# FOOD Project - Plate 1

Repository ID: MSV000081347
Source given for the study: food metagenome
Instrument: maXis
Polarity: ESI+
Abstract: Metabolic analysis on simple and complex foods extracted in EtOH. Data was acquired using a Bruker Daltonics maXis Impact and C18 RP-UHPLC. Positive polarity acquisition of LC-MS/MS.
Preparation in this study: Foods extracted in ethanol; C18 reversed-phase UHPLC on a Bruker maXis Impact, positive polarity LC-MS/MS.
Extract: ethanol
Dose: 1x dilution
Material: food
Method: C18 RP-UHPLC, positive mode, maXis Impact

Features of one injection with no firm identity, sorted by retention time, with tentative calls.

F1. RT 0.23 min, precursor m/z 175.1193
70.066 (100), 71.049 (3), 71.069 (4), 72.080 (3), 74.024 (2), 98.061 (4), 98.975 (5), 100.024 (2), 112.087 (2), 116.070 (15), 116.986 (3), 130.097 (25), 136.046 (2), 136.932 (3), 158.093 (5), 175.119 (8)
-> Assigned ions: 158.093 C6H12N3O2+, 130.097 C5H12N3O+, 116.070 C5H10NO2+, 70.066 C4H8N+. [M+H]+ of C6H14N4O2, probably Arginine, NC(N)=NCCCC(N)C(=O)O.
Chance of each structure for C6H14N4O2 [M+H]+: Arginine, NC(N)=NCCCC(N)C(=O)O 0.82; none of these 0.18

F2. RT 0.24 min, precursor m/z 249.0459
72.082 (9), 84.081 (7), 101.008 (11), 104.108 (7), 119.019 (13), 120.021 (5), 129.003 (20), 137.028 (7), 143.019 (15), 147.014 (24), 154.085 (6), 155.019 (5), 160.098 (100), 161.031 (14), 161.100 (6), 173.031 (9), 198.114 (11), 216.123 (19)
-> Not annotated.

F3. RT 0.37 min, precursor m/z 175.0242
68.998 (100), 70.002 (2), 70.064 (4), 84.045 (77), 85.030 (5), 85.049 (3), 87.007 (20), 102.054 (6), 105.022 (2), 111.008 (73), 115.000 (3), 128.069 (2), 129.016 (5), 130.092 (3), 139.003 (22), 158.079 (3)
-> Ion formula C6H7O6+; adduct and structure open.
Chance of each structure: Citric acid, O=C(O)CC(O)(CC(=O)O)C(=O)O as [M+H-H2O]+ 0.30; 3,4-dihydroxyhexa-2,4-dienedioic acid, O=C(O)C=C(O)C(O)=CC(=O)O as [M+H]+ 0.21; Aconitic acid, O=C(O)C=C(CC(=O)O)C(=O)O as [M+H]+ 0.09; 2,4-dioxohexanedioic acid, O=C(O)CC(=O)CC(=O)C(=O)O as [M+H]+ (in silico) 0.03; none of these 0.37

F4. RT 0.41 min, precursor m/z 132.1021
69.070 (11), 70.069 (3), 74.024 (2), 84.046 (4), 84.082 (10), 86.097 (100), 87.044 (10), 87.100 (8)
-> [M+H]+ of C6H13NO2; a weak lead is Leucine, CC(C)CC(N)C(=O)O or something close to it. Class: Carboxylic acids and derivatives.
Chance of each structure for C6H13NO2 [M+H]+: Leucine, CC(C)CC(N)C(=O)O 0.62; Isoleucine, CCC(C)C(N)C(=O)O 0.05; none of these 0.33

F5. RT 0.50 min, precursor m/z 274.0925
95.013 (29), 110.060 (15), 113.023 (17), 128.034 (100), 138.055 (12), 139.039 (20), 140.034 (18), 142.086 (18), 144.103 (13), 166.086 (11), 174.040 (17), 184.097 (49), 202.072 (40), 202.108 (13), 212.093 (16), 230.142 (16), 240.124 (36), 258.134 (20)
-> Best ion formula, uncertain: C11H16NO7+.

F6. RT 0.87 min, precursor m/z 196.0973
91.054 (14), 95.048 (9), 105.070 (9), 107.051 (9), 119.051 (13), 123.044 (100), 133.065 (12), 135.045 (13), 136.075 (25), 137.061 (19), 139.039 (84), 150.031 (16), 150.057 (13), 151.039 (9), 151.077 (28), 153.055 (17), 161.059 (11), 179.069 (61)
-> Main product ions: 139.039 C7H7O3+, 123.044 C7H7O2+. Ion C10H14NO3+, likely [M+H]+ of C10H13NO3; structure open.
Chance of each structure for C10H13NO3 [M+H]+: 2-[(2R)-pyrrolidin-2-yl]benzene-1,3,5-triol, Oc1cc(O)c(C2CCCN2)c(O)c1 0.09; 2-[(1-aminocyclopropyl)methyl]benzene-1,3,5-triol, NC1(Cc2c(O)cc(O)cc2O)CC1 0.03; 2-pyrrolidin-3-ylbenzene-1,3,5-triol, Oc1cc(O)c(C2CCNC2)c(O)c1 0.03; none of these 0.85

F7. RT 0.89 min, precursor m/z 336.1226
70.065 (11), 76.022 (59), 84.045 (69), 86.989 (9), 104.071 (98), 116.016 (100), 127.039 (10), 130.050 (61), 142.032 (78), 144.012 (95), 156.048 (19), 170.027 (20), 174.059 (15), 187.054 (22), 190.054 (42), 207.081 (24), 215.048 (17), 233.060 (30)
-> [M+H]+ of C12H21N3O6S; probably Glutathione ethyl ester, CCOC(=O)CNC(=O)C(CS)NC(=O)CCC(N)C(=O)O or a near isomer. Class: Carboxylic acids and derivatives.
Chance of each structure for C12H21N3O6S [M+H]+: Glutathione ethyl ester, CCOC(=O)CNC(=O)C(CS)NC(=O)CCC(N)C(=O)O 0.77; none of these 0.23

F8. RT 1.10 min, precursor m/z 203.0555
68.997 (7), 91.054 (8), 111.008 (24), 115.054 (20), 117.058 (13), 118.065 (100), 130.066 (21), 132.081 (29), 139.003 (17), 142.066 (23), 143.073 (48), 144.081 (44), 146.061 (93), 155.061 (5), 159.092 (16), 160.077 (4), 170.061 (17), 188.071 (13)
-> Ion formula C8H11O6+; adduct and structure open. A better scan would help confirm this. Much of the strong signal is not assigned to this ion.

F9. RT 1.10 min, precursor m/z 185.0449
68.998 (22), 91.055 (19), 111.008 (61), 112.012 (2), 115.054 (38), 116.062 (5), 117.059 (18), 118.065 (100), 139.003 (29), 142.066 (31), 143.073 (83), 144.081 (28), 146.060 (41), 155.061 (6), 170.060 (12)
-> Ion formula C8H9O5+; adduct and structure open. A better scan would help confirm this. Much of the strong signal is not assigned to this ion.

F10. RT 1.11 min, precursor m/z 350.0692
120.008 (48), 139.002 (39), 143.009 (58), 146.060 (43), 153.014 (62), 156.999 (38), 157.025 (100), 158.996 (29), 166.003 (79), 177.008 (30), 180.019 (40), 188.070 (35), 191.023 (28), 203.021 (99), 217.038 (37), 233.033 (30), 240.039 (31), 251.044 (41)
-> Unassigned.

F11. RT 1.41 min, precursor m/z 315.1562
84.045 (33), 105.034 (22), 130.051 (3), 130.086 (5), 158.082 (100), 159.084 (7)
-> Main product ions: 158.082 C7H12NO3+, 105.034 C7H5O+, 84.045 C4H6NO+. Best ion formula, uncertain: C14H23N2O6+.

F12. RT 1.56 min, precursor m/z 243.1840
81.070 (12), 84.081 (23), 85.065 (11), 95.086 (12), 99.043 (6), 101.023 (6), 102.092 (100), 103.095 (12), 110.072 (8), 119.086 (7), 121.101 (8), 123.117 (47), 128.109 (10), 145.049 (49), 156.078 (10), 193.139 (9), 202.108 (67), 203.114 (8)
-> Fragments with one fitting formula: 128.109 C7H14NO+, 123.117 C9H15+, 119.086 C9H11+, 95.086 C7H11+, 84.081 C5H10N+, 81.070 C6H9+. Possible markers: 84.081 (lysine or pipecolate immonium).

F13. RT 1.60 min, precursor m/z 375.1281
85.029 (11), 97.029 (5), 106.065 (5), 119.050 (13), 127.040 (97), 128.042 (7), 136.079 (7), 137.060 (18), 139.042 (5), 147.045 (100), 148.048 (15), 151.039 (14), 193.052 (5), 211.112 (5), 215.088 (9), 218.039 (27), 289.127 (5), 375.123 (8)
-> Fragments with one fitting formula: 106.065 C7H8N+, 97.029 C5H5O2+, 85.029 C4H5O2+.

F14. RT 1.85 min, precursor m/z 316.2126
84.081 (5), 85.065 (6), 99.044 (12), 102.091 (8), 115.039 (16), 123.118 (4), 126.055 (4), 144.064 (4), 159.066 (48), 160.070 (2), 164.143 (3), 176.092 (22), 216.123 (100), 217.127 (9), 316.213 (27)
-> Fragment formulas: 216.123 C10H18NO4+, 159.066 C7H11O4+. Tentatively COC(=O)CCC(=O)OCCN1C(C)(C)CC(O)CC1(C)C (C16H29NO5, [M+H]+).
Chance of each structure for C16H29NO5 [M+H]+: COC(=O)CCC(=O)OCCN1C(C)(C)CC(O)CC1(C)C 0.65; C=C(CC(=O)OC)OOCCN1C(C)(C)CC(O)CC1(C)C 0.06; COC(=O)CCC(=O)OCCN1C(C)(C)CCC(O)C1(C)C 0.03; none of these 0.26

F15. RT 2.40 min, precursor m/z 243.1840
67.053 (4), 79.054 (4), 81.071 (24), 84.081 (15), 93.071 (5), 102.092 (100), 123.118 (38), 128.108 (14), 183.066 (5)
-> Formula candidates: C11H23N4O2+ (score 0.13, explains 94%). Fragments with one fitting formula: 128.108 C7H14NO+, 123.118 C9H15+, 84.081 C5H10N+, 81.071 C6H9+. Possible markers: 84.081 (lysine or pipecolate immonium).

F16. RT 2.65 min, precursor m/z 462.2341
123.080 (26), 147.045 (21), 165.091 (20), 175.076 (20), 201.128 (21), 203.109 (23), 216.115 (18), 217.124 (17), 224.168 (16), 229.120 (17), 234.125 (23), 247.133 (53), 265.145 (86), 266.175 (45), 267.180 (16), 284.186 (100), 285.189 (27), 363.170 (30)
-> Not annotated.

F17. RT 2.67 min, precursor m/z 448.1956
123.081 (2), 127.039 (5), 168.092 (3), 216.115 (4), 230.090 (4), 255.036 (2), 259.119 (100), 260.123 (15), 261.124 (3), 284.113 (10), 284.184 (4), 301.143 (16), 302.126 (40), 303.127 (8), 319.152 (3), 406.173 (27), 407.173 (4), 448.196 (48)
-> Tentatively NC1=NC2NCC(CNc3ccc(C(=O)NC(CCC(=O)O)C(=O)O)cc3)NC2C(=O)N1 (C19H25N7O6, [M+H]+).
Chance of each structure for C19H25N7O6 [M+H]+: NC1=NC2NCC(CNc3ccc(C(=O)NC(CCC(=O)O)C(=O)O)cc3)NC2C(=O)N1 0.58; none of these 0.42

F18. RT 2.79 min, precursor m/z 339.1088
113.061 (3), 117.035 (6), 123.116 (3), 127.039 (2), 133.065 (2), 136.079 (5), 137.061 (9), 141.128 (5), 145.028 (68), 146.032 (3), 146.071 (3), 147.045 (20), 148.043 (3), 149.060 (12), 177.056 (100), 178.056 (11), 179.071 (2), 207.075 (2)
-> Main product ions: 177.056 C10H9O3+, 149.060 C9H9O2+, 147.045 C9H7O2+, 145.028 C9H5O2+, 137.061 C8H9O2+, 117.035 C8H5O+. Best ion formula, uncertain: C16H19O8+.

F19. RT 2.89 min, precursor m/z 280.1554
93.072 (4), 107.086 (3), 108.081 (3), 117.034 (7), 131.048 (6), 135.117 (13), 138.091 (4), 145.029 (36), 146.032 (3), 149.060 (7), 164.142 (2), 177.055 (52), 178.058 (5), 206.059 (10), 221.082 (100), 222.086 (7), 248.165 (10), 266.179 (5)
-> Assigned ions: 221.082 C12H13O4+, 177.055 C10H9O3+, 145.029 C9H5O2+. [M]+ of C15H22NO4, probably Feruloylcholine, COc1cc(C=CC(=O)OCC[N+](C)(C)C)ccc1O.
Chance of each structure for C15H22NO4 [M]+: Feruloylcholine, COc1cc(C=CC(=O)OCC[N+](C)(C)C)ccc1O 0.75; COc1ccc(C=CC(=O)OCC[N+](C)(C)C)cc1O 0.05; none of these 0.20

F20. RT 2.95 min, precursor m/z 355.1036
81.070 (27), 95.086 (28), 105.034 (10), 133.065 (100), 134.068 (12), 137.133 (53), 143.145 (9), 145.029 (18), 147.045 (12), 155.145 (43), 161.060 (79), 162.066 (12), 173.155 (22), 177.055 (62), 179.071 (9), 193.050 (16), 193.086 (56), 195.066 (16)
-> Best ion formula, uncertain: C16H19O9+.

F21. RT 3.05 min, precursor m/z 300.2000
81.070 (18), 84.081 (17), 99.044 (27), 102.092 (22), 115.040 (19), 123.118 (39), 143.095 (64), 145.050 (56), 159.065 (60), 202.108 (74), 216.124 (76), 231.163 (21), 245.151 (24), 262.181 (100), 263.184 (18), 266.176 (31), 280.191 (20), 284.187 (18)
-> Fragments with one fitting formula: 123.118 C9H15+, 84.081 C5H10N+, 81.070 C6H9+. Possible markers: 84.081 (lysine or pipecolate immonium).

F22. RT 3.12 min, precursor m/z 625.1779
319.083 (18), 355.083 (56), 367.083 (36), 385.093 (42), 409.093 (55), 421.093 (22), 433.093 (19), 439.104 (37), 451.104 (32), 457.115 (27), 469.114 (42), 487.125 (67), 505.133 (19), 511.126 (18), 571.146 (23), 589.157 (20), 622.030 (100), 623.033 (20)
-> Ion formula C28H33O16+; adduct and structure open.

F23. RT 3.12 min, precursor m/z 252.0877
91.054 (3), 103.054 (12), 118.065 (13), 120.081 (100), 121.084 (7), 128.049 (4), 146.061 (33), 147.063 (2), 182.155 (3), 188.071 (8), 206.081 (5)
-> Tentatively n-carboxyacetyl-d-phenylalanine, O=C(O)CC(=O)NC(Cc1ccccc1)C(=O)O (C12H13NO5, [M+H]+).
Chance of each structure for C12H13NO5 [M+H]+: n-carboxyacetyl-d-phenylalanine, O=C(O)CC(=O)NC(Cc1ccccc1)C(=O)O 0.52; none of these 0.48

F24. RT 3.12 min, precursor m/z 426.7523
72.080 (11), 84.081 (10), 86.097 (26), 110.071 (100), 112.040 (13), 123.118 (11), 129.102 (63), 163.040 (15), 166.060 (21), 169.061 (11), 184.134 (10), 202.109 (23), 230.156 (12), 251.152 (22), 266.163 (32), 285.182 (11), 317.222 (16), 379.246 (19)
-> Fragments with one fitting formula: 169.061 C7H9N2O3+, 123.118 C9H15+, 112.040 C5H6NO2+, 86.097 C5H12N+, 84.081 C5H10N+, 72.080 C4H10N+. Possible markers: 86.097 (leucine or isoleucine immonium).

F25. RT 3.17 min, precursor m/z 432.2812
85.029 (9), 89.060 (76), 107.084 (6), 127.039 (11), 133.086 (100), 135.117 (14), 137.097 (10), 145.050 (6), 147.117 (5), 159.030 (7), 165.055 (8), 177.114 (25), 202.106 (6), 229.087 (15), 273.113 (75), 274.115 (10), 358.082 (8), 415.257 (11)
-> Best ion formula, uncertain: C18H42NO10+.
